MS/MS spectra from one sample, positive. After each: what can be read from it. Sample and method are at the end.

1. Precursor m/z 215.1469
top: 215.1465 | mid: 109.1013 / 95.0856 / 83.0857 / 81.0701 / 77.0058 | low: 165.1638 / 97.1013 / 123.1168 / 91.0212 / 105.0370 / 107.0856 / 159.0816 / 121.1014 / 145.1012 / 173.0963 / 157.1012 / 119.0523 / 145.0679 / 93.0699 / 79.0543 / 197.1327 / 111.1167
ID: Low-mass fragments fit 165.1638 C12H21+, 123.1168 C9H15+, 109.1013 C8H13+, 97.1013 C7H13+, 95.0856 C7H11+, 83.0857 C6H11+, 81.0701 C6H9+. Retention 8.3 min.

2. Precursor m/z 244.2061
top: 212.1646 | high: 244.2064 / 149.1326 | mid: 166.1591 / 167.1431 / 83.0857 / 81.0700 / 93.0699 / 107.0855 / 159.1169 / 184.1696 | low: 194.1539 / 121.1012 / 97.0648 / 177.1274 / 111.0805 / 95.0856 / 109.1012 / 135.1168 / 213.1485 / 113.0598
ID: Low-mass fragments fit 166.1591 C11H20N+, 159.1169 C12H15+, 149.1326 C11H17+, 107.0855 C8H11+, 93.0699 C7H9+, 83.0857 C6H11+, 81.0700 C6H9+. Retention 8.3 min.

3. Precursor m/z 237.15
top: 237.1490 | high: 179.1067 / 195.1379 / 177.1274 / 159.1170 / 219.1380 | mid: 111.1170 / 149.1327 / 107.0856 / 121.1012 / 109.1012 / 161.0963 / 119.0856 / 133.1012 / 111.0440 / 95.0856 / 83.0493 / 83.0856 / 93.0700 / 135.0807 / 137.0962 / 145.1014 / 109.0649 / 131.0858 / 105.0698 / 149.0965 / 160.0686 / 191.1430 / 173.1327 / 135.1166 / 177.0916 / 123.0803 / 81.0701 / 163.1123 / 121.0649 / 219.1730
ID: Low-mass fragments fit 173.1327 C13H17+, 163.1123 C11H15O+, 159.1170 C12H15+, 149.1327 C11H17+, 149.0965 C10H13O+, 145.1014 C11H13+, 137.0962 C9H13O+, 135.1166 C10H15+, 135.0807 C9H11O+, 133.1012 C10H13+, 131.0858 C10H11+, 123.0803 C8H11O+, 121.1012 C9H13+, 121.0649 C8H9O+, 119.0856 C9H11+, 111.1170 C8H15+, 111.0440 C6H7O2+, 109.1012 C8H13+, 109.0649 C7H9O+, 107.0856 C8H11+, 105.0698 C8H9+, 95.0856 C7H11+, 93.0700 C7H9+, 83.0856 C6H11+, 83.0493 C5H7O+, 81.0701 C6H9+. Retention 8.3 min.

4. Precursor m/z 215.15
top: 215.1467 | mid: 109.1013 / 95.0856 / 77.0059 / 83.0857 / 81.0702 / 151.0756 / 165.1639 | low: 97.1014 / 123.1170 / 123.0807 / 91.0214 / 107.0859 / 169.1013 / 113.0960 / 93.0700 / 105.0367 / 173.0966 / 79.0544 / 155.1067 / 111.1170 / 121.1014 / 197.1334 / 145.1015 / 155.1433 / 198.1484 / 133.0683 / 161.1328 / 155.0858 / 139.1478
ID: Low-mass fragments fit 155.1433 C10H19O+, 155.1067 C9H15O2+, 111.1170 C8H15+, 95.0856 C7H11+, 93.0700 C7H9+. Retention 8.4 min.

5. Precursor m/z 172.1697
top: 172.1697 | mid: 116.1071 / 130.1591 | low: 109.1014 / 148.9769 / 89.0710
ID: Low-mass fragments fit 130.1591 C8H20N+, 116.1071 C6H14NO+. Retention 8.4 min.

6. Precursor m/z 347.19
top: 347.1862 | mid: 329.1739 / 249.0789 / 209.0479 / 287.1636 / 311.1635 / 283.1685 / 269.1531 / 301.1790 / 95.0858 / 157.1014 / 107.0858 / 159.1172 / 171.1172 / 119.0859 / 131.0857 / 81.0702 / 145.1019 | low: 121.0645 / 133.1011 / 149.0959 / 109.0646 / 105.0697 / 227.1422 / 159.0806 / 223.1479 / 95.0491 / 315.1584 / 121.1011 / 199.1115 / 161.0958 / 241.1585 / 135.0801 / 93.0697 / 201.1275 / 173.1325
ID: Low-mass fragments fit 173.1325 C13H17+, 171.1172 C13H15+, 159.1172 C12H15+, 157.1014 C12H13+, 149.0959 C10H13O+, 135.0801 C9H11O+, 133.1011 C10H13+, 131.0857 C10H11+, 121.1011 C9H13+, 121.0645 C8H9O+, 119.0859 C9H11+, 109.0646 C7H9O+, 107.0858 C8H11+, 105.0697 C8H9+, 95.0858 C7H11+, 95.0491 C6H7O+, 93.0697 C7H9+, 81.0702 C6H9+. Retention 8.4 min.

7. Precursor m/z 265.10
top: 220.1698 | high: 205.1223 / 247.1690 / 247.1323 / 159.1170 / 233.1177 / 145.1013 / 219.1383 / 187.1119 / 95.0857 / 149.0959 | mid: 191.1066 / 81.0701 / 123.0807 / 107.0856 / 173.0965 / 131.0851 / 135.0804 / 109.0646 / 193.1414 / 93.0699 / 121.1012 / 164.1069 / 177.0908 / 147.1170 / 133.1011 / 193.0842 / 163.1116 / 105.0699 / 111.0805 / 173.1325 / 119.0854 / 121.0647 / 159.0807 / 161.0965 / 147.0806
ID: Low-mass fragments fit 173.1325 C13H17+, 164.1069 C10H14NO+, 163.1116 C11H15O+, 159.1170 C12H15+, 149.0959 C10H13O+, 147.1170 C11H15+, 145.1013 C11H13+, 135.0804 C9H11O+, 133.1011 C10H13+, 131.0851 C10H11+, 123.0807 C8H11O+, 121.1012 C9H13+, 121.0647 C8H9O+, 119.0854 C9H11+, 111.0805 C7H11O+, 109.0646 C7H9O+, 107.0856 C8H11+, 105.0699 C8H9+, 95.0857 C7H11+, 93.0699 C7H9+, 81.0701 C6H9+. Retention 8.4 min.

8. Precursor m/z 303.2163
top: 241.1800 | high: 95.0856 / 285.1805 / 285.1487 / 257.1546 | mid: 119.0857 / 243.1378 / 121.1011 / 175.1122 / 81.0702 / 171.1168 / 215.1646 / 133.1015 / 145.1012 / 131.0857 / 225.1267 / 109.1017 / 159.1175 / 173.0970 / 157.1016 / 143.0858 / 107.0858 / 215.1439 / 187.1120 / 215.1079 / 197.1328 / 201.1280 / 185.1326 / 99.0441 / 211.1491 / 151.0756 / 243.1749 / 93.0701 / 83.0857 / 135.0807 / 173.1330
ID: Low-mass fragments fit 173.1330 C13H17+, 157.1016 C12H13+, 143.0858 C11H11+, 133.1015 C10H13+, 109.1017 C8H13+, 107.0858 C8H11+, 99.0441 C5H7O2+, 95.0856 C7H11+, 93.0701 C7H9+, 83.0857 C6H11+, 81.0702 C6H9+. Retention 8.5 min.

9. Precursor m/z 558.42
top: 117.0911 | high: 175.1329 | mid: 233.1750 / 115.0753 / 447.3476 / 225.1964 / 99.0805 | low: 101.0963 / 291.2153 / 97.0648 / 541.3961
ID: Low-mass fragments fit 117.0911 C6H13O2+, 115.0753 C6H11O2+, 99.0805 C6H11O+. Retention 8.5 min.

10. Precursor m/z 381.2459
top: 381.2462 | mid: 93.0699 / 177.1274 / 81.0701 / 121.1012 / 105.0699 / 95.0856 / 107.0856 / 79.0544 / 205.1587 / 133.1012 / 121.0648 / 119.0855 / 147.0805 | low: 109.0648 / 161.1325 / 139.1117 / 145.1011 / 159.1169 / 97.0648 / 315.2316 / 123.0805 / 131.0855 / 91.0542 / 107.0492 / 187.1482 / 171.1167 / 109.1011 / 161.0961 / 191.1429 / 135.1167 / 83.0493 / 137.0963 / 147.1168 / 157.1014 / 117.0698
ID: Low-mass fragments fit 171.1167 C13H15+, 161.1325 C12H17+, 159.1169 C12H15+, 157.1014 C12H13+, 147.1168 C11H15+, 145.1011 C11H13+, 139.1117 C9H15O+, 137.0963 C9H13O+, 135.1167 C10H15+, 133.1012 C10H13+, 131.0855 C10H11+, 123.0805 C8H11O+, 121.1012 C9H13+, 121.0648 C8H9O+, 119.0855 C9H11+, 117.0698 C9H9+, 109.1011 C8H13+, 109.0648 C7H9O+, 107.0856 C8H11+, 107.0492 C7H7O+, 105.0699 C8H9+, 97.0648 C6H9O+, 95.0856 C7H11+, 93.0699 C7H9+, 91.0542 C7H7+, 83.0493 C5H7O+, 81.0701 C6H9+, 79.0544 C6H7+. Often a marker: 91.0542 (benzyl or tropylium); isomers are possible. Retention 8.6 min.

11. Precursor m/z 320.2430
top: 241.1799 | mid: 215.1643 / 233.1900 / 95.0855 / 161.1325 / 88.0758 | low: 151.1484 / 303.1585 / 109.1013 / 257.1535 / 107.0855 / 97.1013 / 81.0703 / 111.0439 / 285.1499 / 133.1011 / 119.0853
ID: Low-mass fragments fit 95.0855 C7H11+, 88.0758 C4H10NO+. Retention 8.6 min.

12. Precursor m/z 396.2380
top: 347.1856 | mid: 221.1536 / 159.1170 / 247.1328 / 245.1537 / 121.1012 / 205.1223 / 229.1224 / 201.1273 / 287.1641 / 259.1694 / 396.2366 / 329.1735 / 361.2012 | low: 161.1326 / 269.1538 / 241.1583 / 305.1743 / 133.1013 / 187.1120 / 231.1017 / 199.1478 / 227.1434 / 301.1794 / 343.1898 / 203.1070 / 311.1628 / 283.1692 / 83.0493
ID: Low-mass fragments fit 159.1170 C12H15+, 121.1012 C9H13+. Retention 8.6 min.

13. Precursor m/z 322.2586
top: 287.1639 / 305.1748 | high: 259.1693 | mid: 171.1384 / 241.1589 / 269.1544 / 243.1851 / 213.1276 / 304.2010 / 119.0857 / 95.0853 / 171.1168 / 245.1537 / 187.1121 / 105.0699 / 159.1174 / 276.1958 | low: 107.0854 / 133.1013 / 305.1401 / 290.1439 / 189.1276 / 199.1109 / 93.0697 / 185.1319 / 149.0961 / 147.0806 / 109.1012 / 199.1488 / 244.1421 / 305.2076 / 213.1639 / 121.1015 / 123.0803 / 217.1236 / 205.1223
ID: Low-mass fragments fit 119.0857 C9H11+, 105.0699 C8H9+, 95.0853 C7H11+. Retention 8.7 min.

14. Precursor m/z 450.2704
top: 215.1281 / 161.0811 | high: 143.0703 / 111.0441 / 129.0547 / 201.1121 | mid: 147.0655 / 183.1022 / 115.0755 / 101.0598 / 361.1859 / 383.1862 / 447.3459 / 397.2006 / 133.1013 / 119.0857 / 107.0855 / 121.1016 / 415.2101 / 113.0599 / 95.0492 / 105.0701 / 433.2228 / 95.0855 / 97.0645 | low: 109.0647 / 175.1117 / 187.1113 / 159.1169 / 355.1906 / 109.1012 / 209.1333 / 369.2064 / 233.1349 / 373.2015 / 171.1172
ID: Low-mass fragments fit 161.0811 C7H13O4+, 147.0655 C6H11O4+, 143.0703 C7H11O3+, 133.1013 C10H13+, 129.0547 C6H9O3+, 121.1016 C9H13+, 119.0857 C9H11+, 115.0755 C6H11O2+, 113.0599 C6H9O2+, 111.0441 C6H7O2+, 107.0855 C8H11+, 105.0701 C8H9+, 101.0598 C5H9O2+, 97.0645 C6H9O+, 95.0855 C7H11+, 95.0492 C6H7O+. Retention 8.8 min.

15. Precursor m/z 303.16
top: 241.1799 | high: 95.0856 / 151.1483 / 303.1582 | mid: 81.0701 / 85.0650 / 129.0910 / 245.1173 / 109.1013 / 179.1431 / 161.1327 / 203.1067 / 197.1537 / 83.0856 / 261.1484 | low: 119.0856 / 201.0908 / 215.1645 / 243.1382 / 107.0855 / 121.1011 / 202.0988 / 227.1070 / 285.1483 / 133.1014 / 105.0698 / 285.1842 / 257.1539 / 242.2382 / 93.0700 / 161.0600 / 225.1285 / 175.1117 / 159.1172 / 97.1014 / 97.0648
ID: Low-mass fragments fit 161.1327 C12H17+, 151.1483 C11H19+, 129.0910 C7H13O2+, 109.1013 C8H13+, 95.0856 C7H11+, 85.0650 C5H9O+, 83.0856 C6H11+, 81.0701 C6H9+. Retention 8.8 min.

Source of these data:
Source given for the study: environmental samples
MS platform: Q Exactive
Study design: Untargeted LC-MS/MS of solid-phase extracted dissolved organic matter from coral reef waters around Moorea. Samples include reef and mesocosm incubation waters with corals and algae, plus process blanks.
Setting: coral reef, Moorea
Extract: solid-phase extraction (PPL)
Material: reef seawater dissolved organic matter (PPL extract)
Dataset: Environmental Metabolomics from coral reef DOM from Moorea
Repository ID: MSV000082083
